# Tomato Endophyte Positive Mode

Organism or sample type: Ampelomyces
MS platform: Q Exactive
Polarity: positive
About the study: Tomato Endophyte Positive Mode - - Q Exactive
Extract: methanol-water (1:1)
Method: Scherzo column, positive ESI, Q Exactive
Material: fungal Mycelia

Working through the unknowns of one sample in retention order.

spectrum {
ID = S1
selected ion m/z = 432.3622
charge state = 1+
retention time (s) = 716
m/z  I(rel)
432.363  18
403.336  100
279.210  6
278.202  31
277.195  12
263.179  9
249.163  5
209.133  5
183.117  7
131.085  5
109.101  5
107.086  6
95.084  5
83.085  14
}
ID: Ion formula probably C31H46N+. This ion alone may not settle the call.
Annotated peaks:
- 83.085: C6H11+
- 107.086: C8H11+
- 109.101: C8H13+
- 131.085: C10H11+
- 183.117: C14H15+
- 209.133: C16H17+
- 249.163: C19H21+
- 263.179: C20H23+
- 277.195: C21H25+
- 278.202: C21H26+•
- 279.210: C21H27+
- 403.336: C30H43+
- 432.363: C31H46N+ precursor

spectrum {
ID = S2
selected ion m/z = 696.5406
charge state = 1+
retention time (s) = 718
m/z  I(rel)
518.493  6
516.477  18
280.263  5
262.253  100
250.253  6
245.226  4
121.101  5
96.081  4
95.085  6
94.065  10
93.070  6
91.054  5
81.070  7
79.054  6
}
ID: Tentatively the lipid HexCer 34:3;O2 (C40H73NO8, [M+H]+).
Annotated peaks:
- 79.054: C6H7+
- 81.070: C6H9+
- 91.054: C7H7+
- 93.070: C7H9+
- 94.065: C6H8N+
- 95.085: C7H11+
- 96.081: C6H10N+
- 121.101: C9H13+
- 245.226: C18H29+
- 250.253: C17H32N+
- 262.253: C18H32N+
- 280.263: C18H34NO+
- 516.477: C34H62NO2+
- 518.493: C34H64NO2+

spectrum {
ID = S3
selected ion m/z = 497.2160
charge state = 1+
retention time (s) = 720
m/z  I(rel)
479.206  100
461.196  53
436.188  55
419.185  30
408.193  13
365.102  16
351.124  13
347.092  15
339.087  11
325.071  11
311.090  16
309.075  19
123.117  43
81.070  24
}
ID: Ion formula probably C28H33O8+.
Annotated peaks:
- 81.070: C6H9+
- 123.117: C9H15+
- 309.075: C18H13O5+
- 311.090: C18H15O5+
- 325.071: C18H13O6+
- 339.087: C19H15O6+
- 351.124: C21H19O5+
- 365.102: C21H17O6+
- 408.193: C25H28O5+•
- 419.185: C26H27O5+
- 436.188: C26H28O6+•
- 461.196: C28H29O6+
- 479.206: C28H31O7+
Chance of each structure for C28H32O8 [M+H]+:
- Azasperpyranone A, CCC(C)C=C(C)C=CC1=CC2=C(CO1)C(=O)C(C)(O)C1(O)Oc3c(O)c(O)c(C)c(CO)c3C=C21: 0.27
- other: 0.73

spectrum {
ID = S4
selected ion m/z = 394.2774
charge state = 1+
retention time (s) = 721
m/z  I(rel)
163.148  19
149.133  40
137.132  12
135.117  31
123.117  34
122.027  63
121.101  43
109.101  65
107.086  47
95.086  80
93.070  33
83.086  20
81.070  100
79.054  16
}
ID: [M+H]+ of C23H39NO2S; best candidate, uncertain: S-geranylgeranyl-cysteine, CC(C)=CCCC(C)=CCCC(C)=CCCC(C)=CCSCC(N)C(=O)O. Class: Prenol lipids.
Annotated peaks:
- 79.054: C6H7+
- 81.070: C6H9+
- 83.086: C6H11+
- 93.070: C7H9+
- 95.086: C7H11+
- 107.086: C8H11+
- 109.101: C8H13+
- 121.101: C9H13+
- 122.027: C3H8NO2S+
- 123.117: C9H15+
- 135.117: C10H15+
- 137.132: C10H17+
- 149.133: C11H17+
- 163.148: C12H19+
Chance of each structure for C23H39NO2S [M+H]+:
- S-geranylgeranyl-cysteine, CC(C)=CCCC(C)=CCCC(C)=CCCC(C)=CCSCC(N)C(=O)O: 0.58
- CC(C)=CCCC(C)=CCC(C=C(C)CCC=C(C)C)SCC(N)C(=O)O: 0.06
- CC(C)=CCCC(C)=CCCC(C)=CCCC(C)=CCNC(CS)C(=O)O: 0.05
- CC(C)=CCCC(C)=CCCC(C)=CCCC(C)=CCOC(=O)C(N)CS: 0.03
- other: 0.28

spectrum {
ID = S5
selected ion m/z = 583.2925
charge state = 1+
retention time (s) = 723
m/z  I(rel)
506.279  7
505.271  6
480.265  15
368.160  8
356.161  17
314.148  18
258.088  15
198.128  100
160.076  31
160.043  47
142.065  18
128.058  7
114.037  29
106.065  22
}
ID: By mass alone: 142.065 C10H8N+, 106.065 C7H8N+.

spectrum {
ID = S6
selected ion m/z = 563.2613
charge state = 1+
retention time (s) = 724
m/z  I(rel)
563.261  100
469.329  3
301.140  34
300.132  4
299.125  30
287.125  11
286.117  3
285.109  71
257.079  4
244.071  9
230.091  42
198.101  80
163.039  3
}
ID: Tentative formulas, best first: C31H40NaO8+, score 0.60. Top candidate: [M+Na]+ of C31H40O8. Assuming C31H40NaO8+: peaks explained: 301.140 C16H22NaO4+, 299.125 C16H20NaO4+, 287.125 C15H20NaO4+, 285.109 C15H18NaO4+, 257.079 C13H14NaO4+, 163.039 C9H7O3+.

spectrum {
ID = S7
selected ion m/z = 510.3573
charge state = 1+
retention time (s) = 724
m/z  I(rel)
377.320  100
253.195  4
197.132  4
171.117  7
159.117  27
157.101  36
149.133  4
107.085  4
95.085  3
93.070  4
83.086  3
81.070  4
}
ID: Ion formula probably C32H48NO4+.
Annotated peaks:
- 157.101: C12H13+
- 159.117: C12H15+
- 171.117: C13H15+
- 377.320: C28H41+

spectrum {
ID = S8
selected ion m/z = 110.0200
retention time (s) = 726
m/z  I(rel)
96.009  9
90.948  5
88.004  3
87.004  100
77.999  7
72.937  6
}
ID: Probably not a sample metabolite as such: magnesium adduct ion, MgC2H4N3O+.

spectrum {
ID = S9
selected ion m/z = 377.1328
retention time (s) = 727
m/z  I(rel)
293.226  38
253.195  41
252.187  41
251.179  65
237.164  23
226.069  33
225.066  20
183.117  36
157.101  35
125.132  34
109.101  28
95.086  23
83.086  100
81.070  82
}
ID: Tentative formulas, best first: C21H26ClO2S+, score 0.35. By mass alone: 157.101 C12H13+, 125.132 C9H17+, 109.101 C8H13+, 95.086 C7H11+, 83.086 C6H11+, 81.070 C6H9+.

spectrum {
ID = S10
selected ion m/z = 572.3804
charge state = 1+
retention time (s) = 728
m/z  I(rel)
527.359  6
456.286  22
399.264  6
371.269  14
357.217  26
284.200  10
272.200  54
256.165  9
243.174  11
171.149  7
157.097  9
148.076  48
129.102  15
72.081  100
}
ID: Tentative formulas, best first: C31H50N5O5+, score 0.60. Top candidate: [M+H]+ of C31H49N5O5. Assuming C31H50N5O5+: assigned ions: 527.359 C30H47N4O4+, 456.286 C26H38N3O4+, 399.264 C24H35N2O3+, 371.269 C23H35N2O2+, 357.217 C21H29N2O3+, 284.200 C19H26NO+, 272.200 C18H26NO+, 256.165 C12H22N3O3+, 243.174 C17H23O+, 171.149 C9H19N2O+, 157.097 C7H13N2O2+, 148.076 C9H10NO+, 129.102 C6H13N2O+, 72.081 C4H10N+.

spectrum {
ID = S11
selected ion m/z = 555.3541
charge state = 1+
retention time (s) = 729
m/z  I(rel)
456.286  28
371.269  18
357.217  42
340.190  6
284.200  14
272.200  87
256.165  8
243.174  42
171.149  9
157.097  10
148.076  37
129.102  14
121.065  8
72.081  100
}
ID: Tentative formulas, best first: C31H47N4O5+, score 0.15. By mass alone: 171.149 C9H19N2O+, 157.097 C7H13N2O2+, 129.102 C6H13N2O+, 121.065 C8H9O+, 72.081 C4H10N+.

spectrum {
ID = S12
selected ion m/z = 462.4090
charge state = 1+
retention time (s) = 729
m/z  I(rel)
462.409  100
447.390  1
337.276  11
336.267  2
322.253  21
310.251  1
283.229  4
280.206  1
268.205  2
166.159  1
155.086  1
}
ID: Ion formula probably C33H52N+.
Annotated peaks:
- 155.086: C12H11+
- 166.159: C11H20N+
- 268.205: C19H26N+
- 283.229: C20H29N+•
- 322.253: C23H32N+
- 336.267: C24H34N+
- 337.276: C24H35N+•
- 462.409: C33H52N+ precursor

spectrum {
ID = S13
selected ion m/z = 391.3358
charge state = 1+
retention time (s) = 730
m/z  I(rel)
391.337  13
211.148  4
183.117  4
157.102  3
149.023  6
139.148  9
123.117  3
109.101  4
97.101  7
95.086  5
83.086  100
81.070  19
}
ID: Ion formula probably C29H43+.
Annotated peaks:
- 81.070: C6H9+
- 83.086: C6H11+
- 95.086: C7H11+
- 97.101: C7H13+
- 139.148: C10H19+
- 183.117: C14H15+
- 391.337: C29H43+ precursor

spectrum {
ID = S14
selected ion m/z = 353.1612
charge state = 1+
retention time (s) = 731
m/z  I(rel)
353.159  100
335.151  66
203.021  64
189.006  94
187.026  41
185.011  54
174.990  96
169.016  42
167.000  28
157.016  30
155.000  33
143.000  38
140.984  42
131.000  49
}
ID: Tentative formulas, best first: C16H22FN4O4+, score 0.57; C17H26N2O4P+, score 0.41. Top candidate: [M+H]+ of C16H21FN4O4. Assuming C16H22FN4O4+: assigned ions: 335.151 C16H20FN4O3+, 203.021 C5H4FN4O4+, 189.006 C4H2FN4O4+, 187.026 C5H4FN4O3+, 185.011 C5H2FN4O3+, 169.016 C5H2FN4O2+, 157.016 C4H2FN4O2+, 155.000 C4FN4O2+. Neutral losses: H2O to 335.151.

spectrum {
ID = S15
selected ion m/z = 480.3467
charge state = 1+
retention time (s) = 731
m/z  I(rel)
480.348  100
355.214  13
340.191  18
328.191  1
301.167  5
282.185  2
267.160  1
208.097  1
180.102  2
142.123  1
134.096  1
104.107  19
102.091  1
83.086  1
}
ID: Ion formula probably C31H46NO3+.
Annotated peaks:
- 83.086: C6H11+
- 102.091: C5H12NO+
- 104.107: C5H14NO+
- 134.096: C9H12N+
- 142.123: C8H16NO+
- 180.102: C10H14NO2+
- 208.097: C11H14NO3+
- 282.185: C19H24NO+
- 301.167: C18H23NO3+•
- 328.191: C20H26NO3+
- 340.191: C21H26NO3+
- 355.214: C22H29NO3+•
- 480.348: C31H46NO3+ precursor

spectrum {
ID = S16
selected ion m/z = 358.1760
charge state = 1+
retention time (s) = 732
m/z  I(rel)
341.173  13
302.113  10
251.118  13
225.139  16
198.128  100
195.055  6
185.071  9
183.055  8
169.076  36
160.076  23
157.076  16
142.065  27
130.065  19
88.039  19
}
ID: [M+H]+ of C19H23N3O4; best candidate, uncertain: Terezine E, CC(C)=CCc1cccc2c(CC(=NO)C(=O)NC(C)C(=O)O)c[nH]c12.
Annotated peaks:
- 88.039: C3H6NO2+
- 130.065: C9H8N+
- 142.065: C10H8N+
- 157.076: C10H9N2+
- 160.076: C10H10NO+
- 169.076: C11H9N2+
- 183.055: C11H7N2O+
- 185.071: C11H9N2O+
- 195.055: C12H7N2O+
- 198.128: C14H16N+
- 225.139: C15H17N2+
- 251.118: C16H15N2O+
- 302.113: C15H16N3O4+
- 341.173: C19H23N3O3+•
Chance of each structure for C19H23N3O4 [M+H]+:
- Terezine E, CC(C)=CCc1cccc2c(CC(=NO)C(=O)NC(C)C(=O)O)c[nH]c12: 0.54
- other: 0.46

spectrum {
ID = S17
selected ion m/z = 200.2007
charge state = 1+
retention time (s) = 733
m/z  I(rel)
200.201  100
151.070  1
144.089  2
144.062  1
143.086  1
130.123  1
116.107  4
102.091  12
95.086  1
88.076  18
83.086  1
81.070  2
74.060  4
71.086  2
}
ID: [M+H]+ of C12H25NO; probably Dodecanamide, CCCCCCCCCCCC(N)=O or a near isomer. Class: Fatty Acyls.
Annotated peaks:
- 71.086: C5H11+
- 74.060: C3H8NO+
- 81.070: C6H9+
- 83.086: C6H11+
- 88.076: C4H10NO+
- 95.086: C7H11+
- 102.091: C5H12NO+
- 116.107: C6H14NO+
- 130.123: C7H16NO+
- 200.201: C12H26NO+ precursor
Chance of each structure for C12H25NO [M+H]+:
- Dodecanamide, CCCCCCCCCCCC(N)=O: 0.81
- other: 0.19

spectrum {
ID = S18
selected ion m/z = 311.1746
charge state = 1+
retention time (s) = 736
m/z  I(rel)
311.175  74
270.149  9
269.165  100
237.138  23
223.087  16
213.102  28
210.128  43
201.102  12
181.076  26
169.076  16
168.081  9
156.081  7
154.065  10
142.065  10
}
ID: C19H23N2O2+; most likely C19H22N2O2 as [M+H]+. No structure assigned.
Annotated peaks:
- 142.065: C10H8N+
- 154.065: C11H8N+
- 156.081: C11H10N+
- 168.081: C12H10N+
- 169.076: C11H9N2+
- 181.076: C12H9N2+
- 201.102: C12H13N2O+
- 210.128: C15H16N+
- 213.102: C13H13N2O+
- 223.087: C14H11N2O+
- 237.138: C16H17N2+
- 269.165: C17H21N2O+
- 270.149: C17H20NO2+
- 311.175: C19H23N2O2+ precursor

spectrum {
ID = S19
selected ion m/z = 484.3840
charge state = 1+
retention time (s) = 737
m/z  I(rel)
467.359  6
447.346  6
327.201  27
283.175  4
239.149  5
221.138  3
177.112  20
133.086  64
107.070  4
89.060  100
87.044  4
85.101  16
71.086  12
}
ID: Tentatively CCCCCCCCCCOCCOCCOCCOCCOCCOCCOCCO or a related isomer (C24H50O8, [M+NH4]+). Class: Organooxygen compounds.
Annotated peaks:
- 71.086: C5H11+
- 85.101: C6H13+
- 89.060: C4H9O2+
- 107.070: C4H11O3+
- 133.086: C6H13O3+
- 177.112: C8H17O4+
- 239.149: C10H23O6+
- 327.201: C14H31O8+
- 467.359: C24H51O8+
Chance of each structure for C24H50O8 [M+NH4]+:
- CCCCCCCCCCOCCOCCOCCOCCOCCOCCOCCO: 0.66
- other: 0.34

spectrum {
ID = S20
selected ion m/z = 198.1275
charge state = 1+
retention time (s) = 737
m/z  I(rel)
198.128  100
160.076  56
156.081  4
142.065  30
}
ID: The ion is C14H16N+.

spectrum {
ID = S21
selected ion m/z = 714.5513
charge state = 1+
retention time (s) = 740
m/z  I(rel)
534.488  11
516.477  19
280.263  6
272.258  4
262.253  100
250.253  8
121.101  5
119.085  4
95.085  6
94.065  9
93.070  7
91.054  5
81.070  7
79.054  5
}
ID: Tentatively the lipid HexCer 34:2;O3 (C40H75NO9, [M+H]+).
Annotated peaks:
- 79.054: C6H7+
- 81.070: C6H9+
- 91.054: C7H7+
- 93.070: C7H9+
- 94.065: C6H8N+
- 95.085: C7H11+
- 119.085: C9H11+
- 121.101: C9H13+
- 250.253: C17H32N+
- 262.253: C18H32N+
- 272.258: C16H34NO2+
- 280.263: C18H34NO+
- 516.477: C34H62NO2+
- 534.488: C34H64NO3+

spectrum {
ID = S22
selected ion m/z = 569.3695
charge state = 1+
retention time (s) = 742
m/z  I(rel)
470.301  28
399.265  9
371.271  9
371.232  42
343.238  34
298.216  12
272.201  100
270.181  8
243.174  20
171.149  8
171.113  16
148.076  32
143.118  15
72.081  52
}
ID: C32H49N4O5+; most likely C32H48N4O5 as [M+H]+. No structure assigned. A better scan would help confirm this.
Annotated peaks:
- 72.081: C4H10N+
- 143.118: C7H15N2O+
- 148.076: C9H10NO+
- 171.113: C8H15N2O2+
- 171.149: C9H19N2O+
- 243.174: C17H23O+
- 270.181: C13H24N3O3+
- 272.201: C18H26NO+
- 298.216: C20H28NO+
- 343.238: C21H31N2O2+
- 371.232: C22H31N2O3+
- 399.265: C24H35N2O3+
- 470.301: C27H40N3O4+
Chance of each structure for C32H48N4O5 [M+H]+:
- CC(C)=CCCC(C)=CCc1cc(CC2NC(=O)C(C(C)C)NC(=O)C(C(C)C)NC(=O)C(C)NC2=O)ccc1O (in silico): 0.11
- other: 0.89

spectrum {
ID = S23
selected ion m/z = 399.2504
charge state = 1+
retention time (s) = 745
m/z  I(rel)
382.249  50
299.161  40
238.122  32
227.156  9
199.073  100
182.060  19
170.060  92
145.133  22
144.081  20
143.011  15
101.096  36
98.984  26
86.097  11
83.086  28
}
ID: Tentative formulas, best first: C21H31N6O2+, score 0.15. By mass alone: 145.133 C7H17N2O+, 144.081 C10H10N+, 101.096 C6H13O+, 86.097 C5H12N+, 83.086 C6H11+.

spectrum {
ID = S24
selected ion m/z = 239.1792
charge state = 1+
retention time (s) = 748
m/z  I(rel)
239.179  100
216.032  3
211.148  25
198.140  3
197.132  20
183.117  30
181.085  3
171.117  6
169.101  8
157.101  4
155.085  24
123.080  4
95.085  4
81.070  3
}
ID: Ion formula probably C18H23+.
Annotated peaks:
- 81.070: C6H9+
- 95.085: C7H11+
- 155.085: C12H11+
- 157.101: C12H13+
- 169.101: C13H13+
- 171.117: C13H15+
- 183.117: C14H15+
- 197.132: C15H17+
- 198.140: C15H18+•
- 211.148: C16H19+
- 239.179: C18H23+ precursor

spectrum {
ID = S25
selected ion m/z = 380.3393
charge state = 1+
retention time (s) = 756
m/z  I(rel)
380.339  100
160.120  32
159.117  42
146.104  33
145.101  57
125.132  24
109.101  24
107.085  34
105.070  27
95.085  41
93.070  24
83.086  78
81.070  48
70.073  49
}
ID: The ion is C28H43+. Class: Steroids and steroid derivatives. What was isolated is the M+1 isotope of that ion.

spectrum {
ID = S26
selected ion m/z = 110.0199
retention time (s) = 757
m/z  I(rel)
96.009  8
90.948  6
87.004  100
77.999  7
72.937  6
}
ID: Probably not a sample metabolite as such: magnesium adduct ion, MgC2H4N3O+.

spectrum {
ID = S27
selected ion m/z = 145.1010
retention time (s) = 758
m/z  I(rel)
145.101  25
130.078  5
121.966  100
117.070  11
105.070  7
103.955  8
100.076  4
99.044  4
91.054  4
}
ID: Ion formula probably C11H13+. May be an in-source fragment. Some main peaks are unassigned, so the spectrum may be mixed.

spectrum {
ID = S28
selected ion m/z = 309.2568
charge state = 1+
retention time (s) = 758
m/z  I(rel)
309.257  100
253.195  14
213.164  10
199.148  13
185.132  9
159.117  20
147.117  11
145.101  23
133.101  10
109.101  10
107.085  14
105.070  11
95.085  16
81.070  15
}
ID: C23H33+; most likely C23H36O2 as [M+H-2H2O]+. No structure assigned.
Annotated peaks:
- 81.070: C6H9+
- 95.085: C7H11+
- 105.070: C8H9+
- 107.085: C8H11+
- 109.101: C8H13+
- 133.101: C10H13+
- 145.101: C11H13+
- 147.117: C11H15+
- 159.117: C12H15+
- 185.132: C14H17+
- 199.148: C15H19+
- 213.164: C16H21+
- 253.195: C19H25+
- 309.257: C23H33+ precursor

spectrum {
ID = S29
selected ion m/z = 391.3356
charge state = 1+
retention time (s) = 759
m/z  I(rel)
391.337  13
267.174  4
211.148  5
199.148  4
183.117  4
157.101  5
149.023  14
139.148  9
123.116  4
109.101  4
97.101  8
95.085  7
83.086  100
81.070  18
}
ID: Ion formula probably C29H43+.
Annotated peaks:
- 81.070: C6H9+
- 83.086: C6H11+
- 95.085: C7H11+
- 97.101: C7H13+
- 109.101: C8H13+
- 123.116: C9H15+
- 139.148: C10H19+
- 157.101: C12H13+
- 211.148: C16H19+
- 391.337: C29H43+ precursor
